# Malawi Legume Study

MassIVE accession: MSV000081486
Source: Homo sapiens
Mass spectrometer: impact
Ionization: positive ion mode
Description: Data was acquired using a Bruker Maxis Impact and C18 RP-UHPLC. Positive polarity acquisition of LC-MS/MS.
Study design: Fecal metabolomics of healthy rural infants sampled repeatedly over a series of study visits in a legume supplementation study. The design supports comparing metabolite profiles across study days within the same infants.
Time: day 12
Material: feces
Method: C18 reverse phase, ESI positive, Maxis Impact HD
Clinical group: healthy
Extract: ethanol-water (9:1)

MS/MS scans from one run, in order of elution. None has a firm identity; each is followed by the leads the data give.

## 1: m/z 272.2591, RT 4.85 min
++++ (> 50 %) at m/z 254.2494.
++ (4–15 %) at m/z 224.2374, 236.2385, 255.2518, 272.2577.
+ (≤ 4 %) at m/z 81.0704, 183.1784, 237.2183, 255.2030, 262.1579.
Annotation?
Ion formula C16H34NO2+; adduct and structure open. This scan alone may not settle the call.

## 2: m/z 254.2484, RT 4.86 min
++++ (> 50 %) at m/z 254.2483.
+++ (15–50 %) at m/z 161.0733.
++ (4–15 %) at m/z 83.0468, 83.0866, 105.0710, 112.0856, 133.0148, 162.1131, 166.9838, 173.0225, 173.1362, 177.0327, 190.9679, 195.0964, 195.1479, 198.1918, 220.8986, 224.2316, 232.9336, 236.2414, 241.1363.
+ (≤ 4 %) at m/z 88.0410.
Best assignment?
Tentative composition C16H32NO+. This scan alone may not settle the call.

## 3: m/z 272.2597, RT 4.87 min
++++ (> 50 %) at m/z 254.2487 [C16H32NO+ (loss of H2O)].
+++ (15–50 %) at m/z 255.2524.
++ (4–15 %) at m/z 83.0854 [C6H11+], 224.2365 [C15H30N+ (loss of CH4O2)], 272.2596 [C16H34NO2+ precursor].
+ (≤ 4 %) at m/z 81.0701, 123.1144, 225.2439, 236.2453, 237.2219, 238.2191, 254.2014.
Identity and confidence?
Ion formula C16H34NO2+; adduct and structure open. This scan alone may not settle the call. Estimated probability 0.96.

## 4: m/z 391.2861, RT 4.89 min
++++ (> 50 %) at m/z 355.2627 [C24H35O2+ (loss of 2 H2O)], 373.2751 [C24H37O3+ (loss of H2O)].
+++ (15–50 %) at m/z 337.2525 [C24H33O+ (loss of 3 H2O)], 356.2651.
++ (4–15 %) at m/z 101.0585, 119.0835, 120.0872, 121.1011 [C9H13+], 135.1139, 143.0849 [C11H11+], 147.1168 [C11H15+], 159.1178, 185.1322 [C14H17+], 191.1411, 227.1418, 229.1627, 241.1601, 241.1982, 245.1527 [C16H21O2+], 319.2451, 338.2558, 374.2735.
Best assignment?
Ion formula C24H39O4+; adduct and structure open. This scan alone may not settle the call. Estimated probability 0.98.

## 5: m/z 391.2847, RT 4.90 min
++++ (> 50 %) at m/z 355.2648 [C24H35O2+ (loss of 2 H2O)], 373.2736 [C24H37O3+ (loss of H2O)].
+++ (15–50 %) at m/z 337.2525 [C24H33O+ (loss of 3 H2O)], 356.2640, 374.2780.
++ (4–15 %) at m/z 81.0697 [C6H9+], 133.1011 [C10H13+], 159.1193, 173.1325 [C13H17+], 185.1344, 191.1416, 199.1471 [C15H19+], 225.1627, 319.2422 [C24H31+ (loss of H8O4)], 338.2551, 391.2830 [C24H39O4+ precursor].
+ (≤ 4 %) at m/z 145.1028, 147.1148, 165.1277, 213.1605, 239.1741, 247.1700.
Best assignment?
[M+H-H2O]+ of C24H40O5; probably cholic acid, CC(CCC(=O)O)C1CCC2C3C(O)CC4CC(O)CCC4(C)C3CC(O)C12C or a near isomer. Class: Steroids and steroid derivatives. Estimated probability 0.75.
Structure candidates, most likely first: 0.36 cholic acid, CC(CCC(=O)O)C1CCC2C3C(O)CC4CC(O)CCC4(C)C3CC(O)C12C as [M+H-H2O]+ | 0.04 CC(CCC(=O)O)C1CCC2C3CCC4CC(O)CCC4(C)C34OC4CC12C as [M+H]+ | 0.04 3beta-Hydroxy-11-oxo-5beta-cholan-24-oic Acid, CC(CCC(=O)O)C1CCC2C3CCC4CC(O)CCC4(C)C3C(=O)CC12C as [M+H]+ | 0.04 CC(CCC(=O)O)C1CCC2C3C(O)CC4CC(O)CCC4(C)C3C(O)CC12C as [M+H-H2O]+ | 0.04 3alpha,12alpha,15alpha-Trihydroxy-5beta-cholan-24-oic Acid, CC(CCC(=O)O)C1CC(O)C2C3CCC4CC(O)CCC4(C)C3CC(O)C12C as [M+H-H2O]+ | 0.48 something else

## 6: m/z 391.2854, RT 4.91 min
++++ (> 50 %) at m/z 355.2644 [C24H35O2+ (loss of 2 H2O)], 373.2763.
+++ (15–50 %) at m/z 337.2537 [C24H33O+ (loss of 3 H2O)], 356.2669.
++ (4–15 %) at m/z 119.0852 [C9H11+], 133.1007 [C10H13+], 147.1189, 159.1154, 165.1300, 173.1333 [C13H17+], 199.1493 [C15H19+], 203.1498, 213.1640 [C16H21+], 227.1800 [C17H23+], 247.1666, 255.2087, 319.2460, 338.2553, 374.2784, 389.3136, 391.2860 [C24H39O4+ precursor].
+ (≤ 4 %) at m/z 245.1552.
Identity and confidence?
Ion formula C24H39O4+; adduct and structure open. This scan alone may not settle the call. Estimated probability 0.98.

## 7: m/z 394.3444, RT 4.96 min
++++ (> 50 %) at m/z 95.0597 [C5H7N2+], 394.3439 [C23H44N3O2+ precursor].
+++ (15–50 %) at m/z 112.0861 [C5H10N3+], 376.3315 [C23H42N3O+ (loss of H2O)], 392.2753.
++ (4–15 %) at m/z 79.0530, 109.1002 [C8H13+], 113.0944, 136.0294, 137.0644, 148.0782, 215.1060 [C14H15O2+], 244.9939, 252.9767, 303.1831, 326.2043, 349.0192, 349.1143, 355.9539, 372.0200, 375.8542, 377.3348.
What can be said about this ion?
C23H44N3O2+; most likely C23H43N3O2 as [M+H]+. No structure assigned. Class: Fatty Acyls. Estimated probability 0.76.
Structure candidates for C23H43N3O2 [M+H]+, most likely first: 0.11 CCCCCCCCCCCCCCCCC(O)C(=O)NCCc1cnc[nH]1 (in silico) | 0.04 3-hydroxyoctadecanoyl histamine, CCCCCCCCCCCCCCCC(O)CC(=O)NCCc1cnc[nH]1 (in silico) | 0.85 something else

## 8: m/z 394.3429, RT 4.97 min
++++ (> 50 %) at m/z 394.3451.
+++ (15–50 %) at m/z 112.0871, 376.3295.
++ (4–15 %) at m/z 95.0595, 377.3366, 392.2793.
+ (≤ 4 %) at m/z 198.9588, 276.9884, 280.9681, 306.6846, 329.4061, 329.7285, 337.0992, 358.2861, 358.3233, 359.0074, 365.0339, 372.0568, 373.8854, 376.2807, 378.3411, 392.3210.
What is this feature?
Ion formula C23H44N3O2+; adduct and structure open.

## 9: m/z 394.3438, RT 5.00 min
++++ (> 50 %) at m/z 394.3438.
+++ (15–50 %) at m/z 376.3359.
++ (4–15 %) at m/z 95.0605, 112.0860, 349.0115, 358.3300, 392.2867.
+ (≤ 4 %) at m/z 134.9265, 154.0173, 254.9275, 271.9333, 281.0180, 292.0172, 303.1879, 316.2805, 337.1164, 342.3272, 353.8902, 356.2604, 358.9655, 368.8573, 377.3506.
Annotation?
C23H44N3O2+; most likely C23H43N3O2 as [M+H]+. No structure assigned.

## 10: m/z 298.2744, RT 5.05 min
++++ (> 50 %) at m/z 280.2626 [C18H34NO+ (loss of H2O)].
+++ (15–50 %) at m/z 250.2530 [C17H32N+ (loss of CH4O2)].
++ (4–15 %) at m/z 81.0678, 95.0855 [C7H11+], 115.9632, 142.0947, 164.0750, 167.0940, 171.1196, 186.0294, 211.1143, 211.9912, 223.0721, 229.0374, 234.2274, 243.9815, 247.0815, 250.9359, 260.2318, 262.2527 [C18H32N+ (loss of 2 H2O)], 280.1743, 281.2658.
Identity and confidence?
C18H36NO2+; most likely C18H35NO2 as [M+H]+. No structure assigned. Estimated probability 0.88.

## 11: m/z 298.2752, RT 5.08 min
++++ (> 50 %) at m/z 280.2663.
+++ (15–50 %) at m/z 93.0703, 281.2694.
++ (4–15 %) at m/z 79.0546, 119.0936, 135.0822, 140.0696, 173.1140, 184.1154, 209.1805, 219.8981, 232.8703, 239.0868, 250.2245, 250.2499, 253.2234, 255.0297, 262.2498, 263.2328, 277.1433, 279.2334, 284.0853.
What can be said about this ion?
Tentative composition C18H36NO2+.

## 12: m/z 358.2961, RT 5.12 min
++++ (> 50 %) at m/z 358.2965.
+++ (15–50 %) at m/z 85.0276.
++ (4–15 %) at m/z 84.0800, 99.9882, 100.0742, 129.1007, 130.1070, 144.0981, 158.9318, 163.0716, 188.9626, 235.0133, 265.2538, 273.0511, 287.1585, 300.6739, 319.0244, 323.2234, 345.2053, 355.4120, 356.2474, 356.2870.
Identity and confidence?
Tentative composition C20H40NO4+.

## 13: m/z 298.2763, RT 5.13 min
++++ (> 50 %) at m/z 280.2622 [C18H34NO+ (loss of H2O)].
+++ (15–50 %) at m/z 279.2280, 281.2649.
++ (4–15 %) at m/z 81.0700 [C6H9+], 83.0875, 85.0257, 95.0854 [C7H11+], 97.0636, 99.9897, 126.1234, 172.9554, 198.1884, 201.9477, 217.0398, 223.0996, 250.2396, 250.9454, 253.0667, 265.1435, 273.9199, 274.9368, 287.9188.
Best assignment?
Ion formula C18H36NO2+; adduct and structure open. This scan alone may not settle the call. Estimated probability 0.94.

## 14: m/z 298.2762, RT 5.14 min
++++ (> 50 %) at m/z 280.2625 [C18H34NO+ (loss of H2O)].
+++ (15–50 %) at m/z 281.2661.
++ (4–15 %) at m/z 85.0275 [C4H5O2+], 88.0330, 93.0670, 95.0818, 96.0890, 109.0991, 150.9385, 162.1265, 186.9194, 214.9441, 233.9216, 250.1562, 250.2525 [C17H32N+ (loss of CH4O2)], 250.9381, 262.2568, 268.2360, 273.9498, 281.1679, 282.2811, 296.7054.
Annotation?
Ion formula C18H36NO2+; adduct and structure open. This scan alone may not settle the call. Estimated probability 0.94.

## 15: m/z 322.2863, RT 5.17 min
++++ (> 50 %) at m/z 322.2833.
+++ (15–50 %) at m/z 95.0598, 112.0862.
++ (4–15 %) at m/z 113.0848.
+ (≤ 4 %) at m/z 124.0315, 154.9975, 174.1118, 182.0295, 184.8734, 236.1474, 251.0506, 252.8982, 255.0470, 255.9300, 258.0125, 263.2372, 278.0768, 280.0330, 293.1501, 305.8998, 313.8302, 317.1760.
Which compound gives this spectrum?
Tentatively histamine-C14:0, CCCCCCCCCCCCCC(=O)NCCc1ncc[nH]1 or a related isomer (C19H35N3O, [M+H]+).

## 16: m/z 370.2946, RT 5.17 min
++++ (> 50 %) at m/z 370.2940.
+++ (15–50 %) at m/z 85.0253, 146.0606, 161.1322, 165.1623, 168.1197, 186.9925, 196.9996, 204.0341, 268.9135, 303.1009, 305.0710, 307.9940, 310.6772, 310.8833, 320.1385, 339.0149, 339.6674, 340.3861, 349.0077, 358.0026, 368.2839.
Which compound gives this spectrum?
Ion formula C21H40NO4+; adduct and structure open. This scan alone may not settle the call. Much of the strong signal is not assigned to this ion.

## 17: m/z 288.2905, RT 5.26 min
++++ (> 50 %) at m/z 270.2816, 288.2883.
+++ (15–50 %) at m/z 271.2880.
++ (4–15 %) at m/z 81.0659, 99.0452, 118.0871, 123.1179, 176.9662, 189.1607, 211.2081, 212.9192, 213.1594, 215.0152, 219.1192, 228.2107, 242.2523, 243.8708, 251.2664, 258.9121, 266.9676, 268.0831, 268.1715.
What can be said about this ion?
Tentative composition C17H38NO2+.

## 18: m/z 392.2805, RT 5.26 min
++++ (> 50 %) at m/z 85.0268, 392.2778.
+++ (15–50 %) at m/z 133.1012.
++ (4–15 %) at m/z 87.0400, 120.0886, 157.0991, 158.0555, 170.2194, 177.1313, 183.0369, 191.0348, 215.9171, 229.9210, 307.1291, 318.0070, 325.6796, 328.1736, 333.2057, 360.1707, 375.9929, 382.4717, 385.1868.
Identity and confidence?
Tentative composition C23H38NO4+.

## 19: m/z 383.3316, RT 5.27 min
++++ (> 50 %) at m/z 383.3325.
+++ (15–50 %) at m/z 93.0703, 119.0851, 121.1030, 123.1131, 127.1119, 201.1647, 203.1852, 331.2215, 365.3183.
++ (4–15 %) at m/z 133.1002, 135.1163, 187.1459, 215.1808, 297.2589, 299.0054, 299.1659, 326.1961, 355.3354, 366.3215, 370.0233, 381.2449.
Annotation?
Ion formula C27H43O+; adduct and structure open.

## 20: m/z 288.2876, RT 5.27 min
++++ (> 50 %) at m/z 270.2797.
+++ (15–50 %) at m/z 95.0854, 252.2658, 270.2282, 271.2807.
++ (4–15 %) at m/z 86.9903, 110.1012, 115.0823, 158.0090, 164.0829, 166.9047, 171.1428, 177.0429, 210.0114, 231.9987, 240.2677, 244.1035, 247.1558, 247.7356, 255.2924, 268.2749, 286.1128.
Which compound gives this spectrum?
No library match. Formula: undetermined. Precursor loses 2 H2O to 252.2658.

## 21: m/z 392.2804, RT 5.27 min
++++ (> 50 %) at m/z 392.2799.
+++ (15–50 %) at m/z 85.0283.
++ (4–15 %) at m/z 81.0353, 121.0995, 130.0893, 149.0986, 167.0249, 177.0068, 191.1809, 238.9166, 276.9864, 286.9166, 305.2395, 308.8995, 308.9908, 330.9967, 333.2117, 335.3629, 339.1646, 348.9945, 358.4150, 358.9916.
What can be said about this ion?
Tentative composition C23H38NO4+.

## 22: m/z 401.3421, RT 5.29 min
++++ (> 50 %) at m/z 383.3311 [C27H43O+ (loss of H2O)].
+++ (15–50 %) at m/z 127.1113 [C8H15O+], 365.3214 [C27H41+ (loss of 2 H2O)], 384.3341.
++ (4–15 %) at m/z 133.1001, 135.1179, 145.1010 [C11H13+], 147.1213, 163.1478 [C12H19+], 175.1482 [C13H19+], 189.1643 [C14H21+], 201.1659, 203.1808, 229.1955 [C17H25+], 243.2103 [C18H27+], 366.3214, 385.3404, 401.3416 [C27H45O2+ precursor].
+ (≤ 4 %) at m/z 109.1006, 121.0994, 217.1982, 285.2586.
Identity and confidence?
Tentatively 24-oxocholesterol (LMST01010133), CC(C)C(=O)CCC(C)C1CCC2C3CC=C4CC(O)CCC4(C)C3CCC12C or a related isomer (C27H44O2, [M+H]+). Estimated probability 0.57.
Structure candidates for C27H44O2 [M+H]+, most likely first: 0.26 24-oxocholesterol (LMST01010133), CC(C)C(=O)CCC(C)C1CCC2C3CC=C4CC(O)CCC4(C)C3CCC12C | 0.74 something else
